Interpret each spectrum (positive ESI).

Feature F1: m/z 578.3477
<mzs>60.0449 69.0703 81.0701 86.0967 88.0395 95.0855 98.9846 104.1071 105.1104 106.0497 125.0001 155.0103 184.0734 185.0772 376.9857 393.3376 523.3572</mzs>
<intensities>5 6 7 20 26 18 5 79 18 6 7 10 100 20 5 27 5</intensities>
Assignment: Probably LPS 22:2, C28H52NO9P, as [M+H]+. RT 7.1 min.
Assigned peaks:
- 393.3376: C25H45O3+
- 184.0734: C5H15NO4P+
- 155.0103: C3H8O5P+
- 125.0001: C2H6O4P+
- 106.0497: C3H8NO3+
- 104.1071: C5H14NO+
- 98.9846: H4O4P+
- 95.0855: C7H11+
- 88.0395: C3H6NO2+
- 86.0967: C5H12N+
- 81.0701: C6H9+
- 69.0703: C5H9+
- 60.0449: C2H6NO+

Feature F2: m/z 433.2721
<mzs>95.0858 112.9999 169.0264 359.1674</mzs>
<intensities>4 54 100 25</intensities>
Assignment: Tentative formulas, best first: C22H42O6P+, score 0.49. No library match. RT 7.3 min.

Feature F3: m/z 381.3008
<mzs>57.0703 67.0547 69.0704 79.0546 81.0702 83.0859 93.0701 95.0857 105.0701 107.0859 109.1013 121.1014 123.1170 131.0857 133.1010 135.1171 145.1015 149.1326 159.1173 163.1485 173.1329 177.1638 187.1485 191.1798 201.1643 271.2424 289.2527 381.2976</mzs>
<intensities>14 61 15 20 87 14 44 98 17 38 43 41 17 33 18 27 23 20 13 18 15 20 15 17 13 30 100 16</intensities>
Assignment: C23H41O4+; most likely C23H40O4 as [M+H]+. No structure assigned. Class: Glycerolipids. RT 7.5 min.
Assigned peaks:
- 381.2976: C23H41O4+ (precursor)
- 289.2527: C20H33O+ (loss of C3H8O3)
- 271.2424: C20H31+
- 201.1643: C15H21+
- 191.1798: C14H23+
- 187.1485: C14H19+
- 177.1638: C13H21+
- 173.1329: C13H17+
- 163.1485: C12H19+
- 159.1173: C12H15+
- 149.1326: C11H17+
- 145.1015: C11H13+
- 135.1171: C10H15+
- 133.1010: C10H13+
- 131.0857: C10H11+
- 123.1170: C9H15+
- 121.1014: C9H13+
- 109.1013: C8H13+
- 107.0859: C8H11+
- 105.0701: C8H9+
- 95.0857: C7H11+
- 93.0701: C7H9+
- 83.0859: C6H11+
- 81.0702: C6H9+
- 79.0546: C6H7+
- 69.0704: C5H9+
- 67.0547: C5H7+
- 57.0703: C4H9+

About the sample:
Sample origin: Mus musculus
Acquired on: Q Exactive
Method: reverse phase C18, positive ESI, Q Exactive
Extract: methanol-water (1:1)
Data set: ABX 3D Mouse Plates 1-16
Accession: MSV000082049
